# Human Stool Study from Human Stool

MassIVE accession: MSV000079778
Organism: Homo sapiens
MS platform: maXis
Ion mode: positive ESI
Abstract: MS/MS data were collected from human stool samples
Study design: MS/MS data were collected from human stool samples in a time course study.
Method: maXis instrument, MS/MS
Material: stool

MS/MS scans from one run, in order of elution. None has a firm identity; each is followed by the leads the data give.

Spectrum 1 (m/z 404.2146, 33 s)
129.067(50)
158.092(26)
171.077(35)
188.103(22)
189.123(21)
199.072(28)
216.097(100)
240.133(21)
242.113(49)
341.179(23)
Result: No confident match or formula.

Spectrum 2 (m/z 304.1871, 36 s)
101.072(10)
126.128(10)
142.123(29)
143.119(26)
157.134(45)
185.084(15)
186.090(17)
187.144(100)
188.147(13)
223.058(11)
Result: Ranked ion formulas (unconfirmed): C13H26N3O5+ (score 0.17, explains 84%). Fragments with one fitting formula: 126.128 C8H16N+, 101.072 C4H9N2O+.

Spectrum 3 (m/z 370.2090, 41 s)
110.072(100) [C5H8N3+]
120.083(13)
130.085(18) [C6H12NO2+]
147.114(19) [C6H15N2O2+]
178.134(23) [C10H16N3+ loss of C6H12N2O5]
223.155(37)
250.165(16)
251.150(20) [C12H19N4O2+ loss of C4H9NO3]
348.169(25)
366.176(13)
Result: C16H28N5O5+; most likely C16H27N5O5 as [M+H]+. No structure assigned. A better scan would help confirm this.

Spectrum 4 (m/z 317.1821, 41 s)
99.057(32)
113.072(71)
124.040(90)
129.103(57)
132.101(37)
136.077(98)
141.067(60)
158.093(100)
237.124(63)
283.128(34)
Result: Fragments with one fitting formula: 113.072 C5H9N2O+, 99.057 C4H7N2O+.

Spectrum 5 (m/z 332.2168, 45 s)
110.071(20) [C5H8N3+]
136.076(13) [C8H10NO+ loss of C7H20N2O4]
185.165(100) [C10H21N2O+ loss of C5H9NO4]
186.167(12)
195.089(14)
201.126(10)
213.158(12) [C11H21N2O2+ loss of C4H9NO3]
215.137(23) [C10H19N2O3+ loss of C5H11NO2]
219.131(10)
233.148(13) [C10H21N2O4+ loss of C5H9NO]
Result: Ion formula probably C15H30N3O5+.

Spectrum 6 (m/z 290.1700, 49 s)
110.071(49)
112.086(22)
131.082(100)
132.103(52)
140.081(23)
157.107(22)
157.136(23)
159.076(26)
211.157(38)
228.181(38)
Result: Ranked ion formulas (unconfirmed): C12H24N3O5+ (score 0.12, explains 79%).

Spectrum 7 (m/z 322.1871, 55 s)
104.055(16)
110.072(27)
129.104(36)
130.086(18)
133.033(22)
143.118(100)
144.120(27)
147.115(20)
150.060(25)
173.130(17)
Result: No annotation.

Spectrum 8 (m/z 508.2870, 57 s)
166.061(16) [C7H8N3O2+]
181.110(25) [C8H13N4O+]
187.108(21) [C8H15N2O3+]
192.076(31) [C9H10N3O2+]
209.104(100)
210.105(14)
221.061(8)
231.170(9) [C11H23N2O3+]
276.187(8)
322.186(35)
Result: C23H38N7O6+; most likely C23H37N7O6 as [M+H]+. No structure assigned. Likely class: Polypeptides.

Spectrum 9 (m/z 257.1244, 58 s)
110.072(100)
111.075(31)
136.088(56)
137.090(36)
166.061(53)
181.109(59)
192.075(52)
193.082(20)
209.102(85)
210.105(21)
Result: Ranked ion formulas (unconfirmed): C10H17N4O4+ (score 0.18, explains 73%). Neutral losses: C3H9NO2 to 166.061.

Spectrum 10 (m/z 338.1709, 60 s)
120.082(100)
129.101(13)
130.087(11) [C6H12NO2+]
144.081(22) [C10H10N+ loss of C6H14N2O5]
158.098(33) [C11H12N+ loss of C5H12N2O5]
176.106(43) [C11H14NO+ loss of C5H10N2O4]
177.107(13)
207.113(12) [C11H15N2O2+ loss of C5H9NO3]
221.128(61) [C12H17N2O2+ loss of C4H7NO3]
237.122(12) [C12H17N2O3+ loss of C4H7NO2]
Result: [M+H]+ of C16H23N3O5; a weak lead is Thr-Phe-Ala, CC(NC(=O)C(Cc1ccccc1)NC(=O)C(N)C(C)O)C(=O)O or something close to it.
Candidates for C16H23N3O5 [M+H]+, with the chance of each: Thr-Phe-Ala, CC(NC(=O)C(Cc1ccccc1)NC(=O)C(N)C(C)O)C(=O)O: 51%; other: 49%

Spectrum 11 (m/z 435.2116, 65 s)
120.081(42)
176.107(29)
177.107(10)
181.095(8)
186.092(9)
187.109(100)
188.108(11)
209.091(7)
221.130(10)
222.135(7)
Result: Ranked ion formulas (unconfirmed): C22H31N2O7+ (score 0.19, explains 92%).

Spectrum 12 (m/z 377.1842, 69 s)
101.069(14)
116.074(16)
129.097(14)
142.125(15)
143.115(31)
161.089(23)
185.128(17) [C9H17N2O2+ loss of C9H8N2O3]
187.146(100) [C9H19N2O2+ loss of C9H6N2O3]
188.148(17)
215.137(17) [C10H19N2O3+ loss of C8H6N2O2]
Result: Ion formula probably C18H25N4O5+. This ion alone may not settle the call.

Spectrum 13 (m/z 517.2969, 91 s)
141.063(16)
158.093(28) [C6H12N3O2+]
173.128(100) [C8H17N2O2+]
186.086(20) [C7H12N3O3+]
187.144(41) [C9H19N2O2+]
197.129(20) [C10H17N2O2+]
201.122(68)
207.097(29)
215.139(42) [C10H19N2O3+]
311.171(20)
Result: Ion formula probably C22H41N6O8+.

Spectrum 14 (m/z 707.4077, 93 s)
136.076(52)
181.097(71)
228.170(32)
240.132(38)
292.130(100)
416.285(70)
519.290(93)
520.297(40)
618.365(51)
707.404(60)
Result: Unknown.

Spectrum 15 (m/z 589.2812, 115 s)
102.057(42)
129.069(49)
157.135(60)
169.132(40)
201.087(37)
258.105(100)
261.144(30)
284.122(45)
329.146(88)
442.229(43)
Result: Fragments with one fitting formula: 157.135 C8H17N2O+, 102.057 C4H8NO2+.

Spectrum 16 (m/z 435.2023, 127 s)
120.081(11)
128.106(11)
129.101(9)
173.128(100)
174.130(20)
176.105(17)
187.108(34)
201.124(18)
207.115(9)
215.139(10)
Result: Ranked ion formulas (unconfirmed): C24H27N4O4+ (score 0.12, explains 100%).

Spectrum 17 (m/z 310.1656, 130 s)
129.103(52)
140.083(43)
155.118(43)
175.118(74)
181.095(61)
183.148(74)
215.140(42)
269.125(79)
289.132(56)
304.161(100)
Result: Not annotated.

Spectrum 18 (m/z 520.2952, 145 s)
161.090(30)
171.077(62) [C7H11N2O3+]
173.128(42) [C8H17N2O2+]
185.163(29)
189.087(58) [C7H13N2O4+]
201.124(33) [C9H17N2O3+]
215.137(37)
233.151(24) [C10H21N2O4+]
270.144(100)
288.153(34)
Result: [M+H]+ of C22H41N5O9; a weak lead is Seryl-Threonyl-Valyl-Leucyl-Threonine, CC(C)CC(NC(=O)C(NC(=O)C(NC(=O)C(N)CO)C(C)O)C(C)C)C(=O)NC(C(=O)O)C(C)O or something close to it.
Candidates for C22H41N5O9 [M+H]+, with the chance of each: Seryl-Threonyl-Valyl-Leucyl-Threonine, CC(C)CC(NC(=O)C(NC(=O)C(NC(=O)C(N)CO)C(C)O)C(C)C)C(=O)NC(C(=O)O)C(C)O: 17%; other: 83%

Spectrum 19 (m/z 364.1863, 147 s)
110.072(63) [C5H8N3+]
116.071(26) [C5H10NO2+]
120.082(52)
176.105(18) [C11H14NO+ loss of C7H12N2O4]
186.092(17) [C12H12NO+ loss of C6H14N2O4]
209.104(15)
217.118(100) [C9H17N2O4+ loss of C9H9NO]
221.129(12) [C12H17N2O2+ loss of C6H9NO3]
254.115(11)
303.145(16)
Result: C18H26N3O5+; most likely C18H25N3O5 as [M+H]+. No structure assigned. A better scan would help confirm this.
Candidates for C18H25N3O5 [M+H]+, with the chance of each: Phe-Pro-Thr, CC(O)C(NC(=O)C1CCCN1C(=O)C(N)Cc1ccccc1)C(=O)O: 44%; Phe-Thr-Pro, CC(O)C(NC(=O)C(N)Cc1ccccc1)C(=O)N1CCCC1C(=O)O: 3%; other: 53%

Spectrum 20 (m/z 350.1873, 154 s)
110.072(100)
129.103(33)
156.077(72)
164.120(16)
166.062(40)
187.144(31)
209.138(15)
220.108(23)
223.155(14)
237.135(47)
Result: Not annotated.

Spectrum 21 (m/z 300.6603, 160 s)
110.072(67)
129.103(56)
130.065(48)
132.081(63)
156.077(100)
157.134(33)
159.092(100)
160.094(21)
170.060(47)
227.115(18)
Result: Unassigned.

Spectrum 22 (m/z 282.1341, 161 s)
91.055(16) [C7H7+ loss of C7H13NO5]
110.072(65)
119.050(27) [C8H7O+ loss of C6H13NO4]
120.081(27)
136.076(100) [C8H10NO+ loss of C6H10O4]
137.081(6)
146.061(11) [C9H8NO+ loss of C5H12O4]
156.077(71)
235.119(15)
253.130(10)
Result: Ion formula probably C14H20NO5+.

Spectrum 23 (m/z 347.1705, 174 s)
129.102(14)
130.065(8) [C9H8N+]
132.082(13) [C9H10N+]
144.081(10) [C10H10N+]
146.060(31) [C9H8NO+]
159.091(27) [C10H11N2+ loss of C7H12N2O4]
170.059(12) [C11H8NO+ loss of C6H15N3O3]
188.071(100) [C11H10NO2+ loss of C6H13N3O2]
189.074(9)
205.097(18) [C11H13N2O2+ loss of C6H10N2O2]
Result: Likely CC(N)C(=O)NC(C)C(=O)NC(Cc1c[nH]c2ccccc12)C(=O)O or a close isomer (C17H22N4O4, [M+H]+).
Candidates for C17H22N4O4 [M+H]+, with the chance of each: CC(N)C(=O)NC(C)C(=O)NC(Cc1c[nH]c2ccccc12)C(=O)O: 72%; other: 28%

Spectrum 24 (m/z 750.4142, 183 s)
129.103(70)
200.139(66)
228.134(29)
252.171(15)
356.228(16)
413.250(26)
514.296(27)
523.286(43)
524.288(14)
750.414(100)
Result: No confident match or formula.

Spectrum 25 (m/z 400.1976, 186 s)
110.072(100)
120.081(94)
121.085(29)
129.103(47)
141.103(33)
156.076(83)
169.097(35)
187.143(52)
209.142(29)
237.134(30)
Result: Unassigned.

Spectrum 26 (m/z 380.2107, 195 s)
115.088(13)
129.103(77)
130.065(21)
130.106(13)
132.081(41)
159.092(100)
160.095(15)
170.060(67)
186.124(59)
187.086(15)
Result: Fragments with one fitting formula: 115.088 C5H11N2O+.

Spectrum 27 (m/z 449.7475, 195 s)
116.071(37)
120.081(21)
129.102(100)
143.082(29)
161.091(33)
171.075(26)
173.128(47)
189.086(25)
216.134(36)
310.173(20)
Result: Fragments with one fitting formula: 116.071 C5H10NO2+.

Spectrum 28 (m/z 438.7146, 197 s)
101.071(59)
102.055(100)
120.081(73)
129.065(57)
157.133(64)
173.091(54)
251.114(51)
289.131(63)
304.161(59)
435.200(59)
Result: Fragments with one fitting formula: 102.055 C4H8NO2+, 101.071 C4H9N2O+.

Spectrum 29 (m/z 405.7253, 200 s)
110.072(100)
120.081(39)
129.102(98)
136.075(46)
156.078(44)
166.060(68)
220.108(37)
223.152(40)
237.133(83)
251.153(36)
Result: Unknown.

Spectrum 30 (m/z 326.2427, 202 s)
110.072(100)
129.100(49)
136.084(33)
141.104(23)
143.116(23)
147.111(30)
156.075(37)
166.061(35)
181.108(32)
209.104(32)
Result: Fragments with one fitting formula: 147.111 C6H15N2O2+, 141.104 C7H13N2O+.

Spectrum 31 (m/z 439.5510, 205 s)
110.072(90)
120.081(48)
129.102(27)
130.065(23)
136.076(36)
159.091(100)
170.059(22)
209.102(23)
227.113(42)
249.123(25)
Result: Unknown.

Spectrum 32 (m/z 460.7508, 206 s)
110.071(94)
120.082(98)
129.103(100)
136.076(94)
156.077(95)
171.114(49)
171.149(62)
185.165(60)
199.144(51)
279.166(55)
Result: Not annotated.

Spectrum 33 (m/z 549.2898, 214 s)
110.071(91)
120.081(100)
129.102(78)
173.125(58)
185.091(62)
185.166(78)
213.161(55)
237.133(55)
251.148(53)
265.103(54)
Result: Ranked ion formulas (unconfirmed): C31H41N4O3S+ (score 0.11, explains 100%); C27H41N4O8+ (score 0.09, explains 95%).

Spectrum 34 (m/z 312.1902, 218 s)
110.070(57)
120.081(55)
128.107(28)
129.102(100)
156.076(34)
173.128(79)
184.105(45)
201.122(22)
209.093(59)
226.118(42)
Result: Ranked ion formulas (unconfirmed): C15H26N3O4+ (score 0.20, explains 79%).
